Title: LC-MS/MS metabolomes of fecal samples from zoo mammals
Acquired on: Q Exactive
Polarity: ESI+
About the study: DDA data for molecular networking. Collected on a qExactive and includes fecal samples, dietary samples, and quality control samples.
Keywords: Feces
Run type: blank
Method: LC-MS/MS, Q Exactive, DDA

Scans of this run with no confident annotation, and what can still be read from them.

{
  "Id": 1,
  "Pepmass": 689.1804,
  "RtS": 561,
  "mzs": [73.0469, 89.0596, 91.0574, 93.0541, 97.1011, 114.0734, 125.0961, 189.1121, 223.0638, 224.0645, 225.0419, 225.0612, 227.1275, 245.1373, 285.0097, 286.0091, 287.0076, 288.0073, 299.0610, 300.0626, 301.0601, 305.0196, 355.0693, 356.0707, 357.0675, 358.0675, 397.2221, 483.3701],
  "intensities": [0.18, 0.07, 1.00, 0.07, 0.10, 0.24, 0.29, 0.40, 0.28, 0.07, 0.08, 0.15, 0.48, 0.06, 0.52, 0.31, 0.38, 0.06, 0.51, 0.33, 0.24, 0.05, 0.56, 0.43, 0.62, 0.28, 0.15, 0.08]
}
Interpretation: Not annotated.

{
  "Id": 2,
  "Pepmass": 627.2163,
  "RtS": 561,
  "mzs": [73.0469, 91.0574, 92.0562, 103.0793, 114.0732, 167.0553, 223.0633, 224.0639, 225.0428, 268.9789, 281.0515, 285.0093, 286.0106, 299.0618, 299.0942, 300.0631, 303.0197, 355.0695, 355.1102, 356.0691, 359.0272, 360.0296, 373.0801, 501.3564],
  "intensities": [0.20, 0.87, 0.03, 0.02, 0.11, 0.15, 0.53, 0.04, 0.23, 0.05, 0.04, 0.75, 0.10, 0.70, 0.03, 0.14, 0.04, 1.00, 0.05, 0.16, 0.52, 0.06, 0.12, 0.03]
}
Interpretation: Reads as siloxane background ion. Confidence 0.95.

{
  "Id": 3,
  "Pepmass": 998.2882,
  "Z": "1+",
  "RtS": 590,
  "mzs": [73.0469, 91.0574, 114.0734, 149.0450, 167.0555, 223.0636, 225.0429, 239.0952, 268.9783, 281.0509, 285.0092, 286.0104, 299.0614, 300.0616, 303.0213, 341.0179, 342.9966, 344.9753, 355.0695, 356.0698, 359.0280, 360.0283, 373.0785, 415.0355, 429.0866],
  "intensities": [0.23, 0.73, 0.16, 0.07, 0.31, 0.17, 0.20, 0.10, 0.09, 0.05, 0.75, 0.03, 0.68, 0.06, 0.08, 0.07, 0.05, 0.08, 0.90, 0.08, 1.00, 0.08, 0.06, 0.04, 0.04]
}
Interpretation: Reads as siloxane background ion. Confidence 0.95.

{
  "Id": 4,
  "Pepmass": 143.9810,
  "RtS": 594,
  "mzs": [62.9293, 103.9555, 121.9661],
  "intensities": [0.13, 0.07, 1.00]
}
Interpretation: Reads as inorganic or metal-containing ion. Confidence 0.80.

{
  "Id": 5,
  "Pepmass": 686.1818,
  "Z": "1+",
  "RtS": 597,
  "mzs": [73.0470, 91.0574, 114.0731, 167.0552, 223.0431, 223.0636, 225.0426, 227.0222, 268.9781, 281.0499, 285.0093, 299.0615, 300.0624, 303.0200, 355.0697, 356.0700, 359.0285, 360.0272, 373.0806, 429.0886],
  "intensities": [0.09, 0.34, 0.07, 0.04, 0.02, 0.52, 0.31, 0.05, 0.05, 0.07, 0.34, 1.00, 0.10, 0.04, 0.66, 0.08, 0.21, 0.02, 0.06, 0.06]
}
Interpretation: Reads as siloxane background ion. Confidence 0.95.

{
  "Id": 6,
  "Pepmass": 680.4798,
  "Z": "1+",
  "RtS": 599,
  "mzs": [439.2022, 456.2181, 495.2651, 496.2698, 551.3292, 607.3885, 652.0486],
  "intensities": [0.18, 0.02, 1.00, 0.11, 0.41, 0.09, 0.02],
  "ion": ["C26H32O4P+", "", "C30H40O4P+", "", "C34H48O4P+", "C38H56O4P+ (C4H11N lost)", ""]
}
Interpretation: Tentatively Tris(2,4-di-tert-butylphenyl)phosphate, CC(C)(C)c1ccc(OP(=O)(Oc2ccc(C(C)(C)C)cc2C(C)(C)C)Oc2ccc(C(C)(C)C)cc2C(C)(C)C)c(C(C)(C)C)c1 or a related isomer (C42H63O4P, [M+NH4]+). Confidence 0.61.
Candidates for C42H63O4P [M+NH4]+, with the chance of each: 23% Tris(2,4-di-tert-butylphenyl)phosphate, CC(C)(C)c1ccc(OP(=O)(Oc2ccc(C(C)(C)C)cc2C(C)(C)C)Oc2ccc(C(C)(C)C)cc2C(C)(C)C)c(C(C)(C)C)c1; 3% tris(3,5-ditert-butylphenyl) phosphate, CC(C)(C)c1cc(OP(=O)(Oc2cc(C(C)(C)C)cc(C(C)(C)C)c2)Oc2cc(C(C)(C)C)cc(C(C)(C)C)c2)cc(C(C)(C)C)c1; 74% not listed

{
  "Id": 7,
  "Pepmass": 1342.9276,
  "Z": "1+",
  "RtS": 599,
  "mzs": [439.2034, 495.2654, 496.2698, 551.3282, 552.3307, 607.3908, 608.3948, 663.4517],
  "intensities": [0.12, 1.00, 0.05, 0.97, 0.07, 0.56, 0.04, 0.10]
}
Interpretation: The ion is C84H130NO8P2+. Another ion of the same compound would help confirm this. Much of the strong signal is not assigned to this ion.

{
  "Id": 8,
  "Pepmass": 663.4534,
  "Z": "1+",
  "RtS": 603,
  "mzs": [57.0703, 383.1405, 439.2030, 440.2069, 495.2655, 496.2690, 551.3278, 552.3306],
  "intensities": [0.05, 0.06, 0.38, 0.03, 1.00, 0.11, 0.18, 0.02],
  "ion": ["C4H9+", "C22H24O4P+", "C26H32O4P+", "", "C30H40O4P+", "", "C34H48O4P+", ""]
}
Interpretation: Likely Tris(2,4-di-tert-butylphenyl)phosphate, CC(C)(C)c1ccc(OP(=O)(Oc2ccc(C(C)(C)C)cc2C(C)(C)C)Oc2ccc(C(C)(C)C)cc2C(C)(C)C)c(C(C)(C)C)c1 (C42H63O4P, [M+H]+). Confidence 0.82.
Candidates for C42H63O4P [M+H]+, with the chance of each: 82% Tris(2,4-di-tert-butylphenyl)phosphate, CC(C)(C)c1ccc(OP(=O)(Oc2ccc(C(C)(C)C)cc2C(C)(C)C)Oc2ccc(C(C)(C)C)cc2C(C)(C)C)c(C(C)(C)C)c1; 18% not listed

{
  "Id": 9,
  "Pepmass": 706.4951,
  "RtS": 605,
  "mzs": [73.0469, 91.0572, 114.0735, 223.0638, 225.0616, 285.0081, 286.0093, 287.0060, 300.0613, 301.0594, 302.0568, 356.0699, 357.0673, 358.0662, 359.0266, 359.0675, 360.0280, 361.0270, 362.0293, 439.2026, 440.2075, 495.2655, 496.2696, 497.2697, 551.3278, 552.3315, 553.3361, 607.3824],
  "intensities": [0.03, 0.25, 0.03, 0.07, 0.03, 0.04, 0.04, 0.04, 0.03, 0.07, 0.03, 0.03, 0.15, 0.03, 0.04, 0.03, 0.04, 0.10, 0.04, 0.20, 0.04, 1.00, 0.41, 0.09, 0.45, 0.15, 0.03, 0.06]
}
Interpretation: Formula candidates: C37H74NO7P2+, score 0.14.

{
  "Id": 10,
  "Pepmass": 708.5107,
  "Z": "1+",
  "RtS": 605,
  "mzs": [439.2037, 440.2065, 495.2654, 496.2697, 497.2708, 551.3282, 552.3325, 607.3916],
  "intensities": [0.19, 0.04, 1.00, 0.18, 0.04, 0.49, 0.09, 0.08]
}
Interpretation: Formula candidates: C46H66N3O3+, score 0.14.

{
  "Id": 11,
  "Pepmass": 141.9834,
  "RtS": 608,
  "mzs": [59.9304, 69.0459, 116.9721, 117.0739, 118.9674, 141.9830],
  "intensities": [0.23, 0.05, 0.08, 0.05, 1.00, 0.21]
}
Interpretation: Reads as inorganic or metal-containing ion. Confidence 0.65.

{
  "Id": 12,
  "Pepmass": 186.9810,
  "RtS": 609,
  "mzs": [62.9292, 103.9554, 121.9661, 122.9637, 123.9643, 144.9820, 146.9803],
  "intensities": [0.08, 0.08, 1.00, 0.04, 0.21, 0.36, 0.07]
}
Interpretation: Reads as inorganic or metal-containing ion. Confidence 0.80.

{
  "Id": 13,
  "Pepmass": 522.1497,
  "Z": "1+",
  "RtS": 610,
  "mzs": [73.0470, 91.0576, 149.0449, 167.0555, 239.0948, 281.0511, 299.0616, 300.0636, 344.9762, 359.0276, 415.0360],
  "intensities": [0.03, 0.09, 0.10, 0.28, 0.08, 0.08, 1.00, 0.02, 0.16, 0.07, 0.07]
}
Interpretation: Reads as siloxane background ion. Confidence 0.95.

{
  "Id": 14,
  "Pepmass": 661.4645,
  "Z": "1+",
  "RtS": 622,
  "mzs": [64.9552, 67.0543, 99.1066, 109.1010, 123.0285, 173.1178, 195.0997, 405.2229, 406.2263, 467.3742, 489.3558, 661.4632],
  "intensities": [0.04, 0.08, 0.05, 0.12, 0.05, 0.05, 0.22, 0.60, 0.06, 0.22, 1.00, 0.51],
  "ion": ["", "C5H7+", "", "C8H13+", "C3H7O5+", "C9H17O3+", "C9H16NaO3+", "C21H34NaO6+", "", "C28H51O5+", "", "C37H66NaO8+ precursor"]
}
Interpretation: Best ion formula, uncertain: C37H66NaO8+.

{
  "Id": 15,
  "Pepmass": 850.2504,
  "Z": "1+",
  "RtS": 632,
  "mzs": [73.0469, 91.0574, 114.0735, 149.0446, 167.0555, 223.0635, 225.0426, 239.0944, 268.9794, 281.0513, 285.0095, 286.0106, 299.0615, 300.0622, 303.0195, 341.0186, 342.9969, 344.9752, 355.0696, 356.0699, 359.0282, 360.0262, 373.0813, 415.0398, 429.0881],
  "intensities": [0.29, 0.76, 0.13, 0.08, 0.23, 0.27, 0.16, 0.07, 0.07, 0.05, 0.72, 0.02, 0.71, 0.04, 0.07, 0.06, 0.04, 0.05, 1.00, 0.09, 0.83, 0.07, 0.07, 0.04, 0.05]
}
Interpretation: Reads as siloxane background ion. Confidence 0.95.
